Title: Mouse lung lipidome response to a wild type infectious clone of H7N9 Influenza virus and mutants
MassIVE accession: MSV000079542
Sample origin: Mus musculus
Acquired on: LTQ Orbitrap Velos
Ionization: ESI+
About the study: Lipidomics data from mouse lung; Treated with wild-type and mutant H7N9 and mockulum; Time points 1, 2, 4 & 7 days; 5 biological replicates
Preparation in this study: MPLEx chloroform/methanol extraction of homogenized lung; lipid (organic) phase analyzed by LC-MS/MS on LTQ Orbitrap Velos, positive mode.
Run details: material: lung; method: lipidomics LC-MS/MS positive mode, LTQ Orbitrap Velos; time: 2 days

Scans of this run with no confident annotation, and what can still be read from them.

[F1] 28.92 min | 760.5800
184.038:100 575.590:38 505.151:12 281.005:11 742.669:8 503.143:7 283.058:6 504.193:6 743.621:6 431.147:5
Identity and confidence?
Ion formula probably C42H83NO8P+. This scan alone may not settle the call.

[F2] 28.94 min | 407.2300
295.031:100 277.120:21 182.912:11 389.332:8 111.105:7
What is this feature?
Composition C20H39O4S2+; not identified further. This scan alone may not settle the call. Some main peaks are unassigned, so the spectrum may be mixed.

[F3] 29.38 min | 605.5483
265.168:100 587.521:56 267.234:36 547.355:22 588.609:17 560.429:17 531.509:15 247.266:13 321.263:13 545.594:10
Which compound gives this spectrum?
Composition C39H73O4+; not identified further. This scan alone may not settle the call.

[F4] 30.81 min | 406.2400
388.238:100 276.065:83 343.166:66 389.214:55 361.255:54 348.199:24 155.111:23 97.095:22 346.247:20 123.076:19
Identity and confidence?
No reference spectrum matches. No formula scored well. Losses from the precursor: NH3 to 389.214.

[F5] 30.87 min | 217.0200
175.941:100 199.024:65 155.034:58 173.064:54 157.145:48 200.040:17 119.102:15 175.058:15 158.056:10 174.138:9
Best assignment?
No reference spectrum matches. No formula scored well.

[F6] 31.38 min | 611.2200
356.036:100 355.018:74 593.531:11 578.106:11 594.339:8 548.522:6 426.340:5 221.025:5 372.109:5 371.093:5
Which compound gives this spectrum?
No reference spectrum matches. Formula candidates: C29H36N2NaO11+ (61% of fragment height).

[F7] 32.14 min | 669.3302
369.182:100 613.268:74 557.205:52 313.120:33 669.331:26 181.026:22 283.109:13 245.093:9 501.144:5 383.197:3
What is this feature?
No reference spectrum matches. Formula candidates: C41H46N2NaO5+ (98% of fragment height); C34H55O9P2+ (98% of fragment height). Losses from the precursor: C4H8 to 613.268.

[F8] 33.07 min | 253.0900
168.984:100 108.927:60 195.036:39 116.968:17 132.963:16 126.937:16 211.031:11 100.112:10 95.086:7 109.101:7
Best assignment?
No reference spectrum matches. No formula scored well. Fragments with one fitting formula: 109.101 C8H13+, 95.086 C7H11+.

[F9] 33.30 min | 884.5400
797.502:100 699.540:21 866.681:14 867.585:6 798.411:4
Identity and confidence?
Ion formula probably C48H80NNaO10P+.

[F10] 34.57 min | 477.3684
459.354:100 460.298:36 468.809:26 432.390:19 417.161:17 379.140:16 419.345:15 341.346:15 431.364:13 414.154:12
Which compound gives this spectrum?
Ion formula probably C28H49N2O4+. This scan alone may not settle the call.

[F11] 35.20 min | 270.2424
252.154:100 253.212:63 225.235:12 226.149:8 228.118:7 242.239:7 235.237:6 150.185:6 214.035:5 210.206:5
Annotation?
Ion formula probably C16H32NO2+. Some main peaks are unassigned, so the spectrum may be mixed.

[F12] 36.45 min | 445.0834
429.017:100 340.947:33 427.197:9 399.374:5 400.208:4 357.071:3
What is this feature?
Likely siloxane background ion. This scan alone may not settle the call.

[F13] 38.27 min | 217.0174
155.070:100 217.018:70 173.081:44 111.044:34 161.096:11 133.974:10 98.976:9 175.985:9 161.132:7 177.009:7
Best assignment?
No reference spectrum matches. No formula scored well. Fragments with one fitting formula: 111.044 C6H7O2+.

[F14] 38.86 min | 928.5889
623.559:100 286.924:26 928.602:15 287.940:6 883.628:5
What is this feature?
Ion formula probably C49H87NO13P+.
Assigned peaks: 928.602 precursor | 623.559 C39H75O5+

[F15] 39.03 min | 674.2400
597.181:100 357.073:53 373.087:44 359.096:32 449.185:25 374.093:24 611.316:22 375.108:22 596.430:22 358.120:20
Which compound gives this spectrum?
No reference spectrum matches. Formula candidates: C26H45NO17P+ (86% of fragment height).
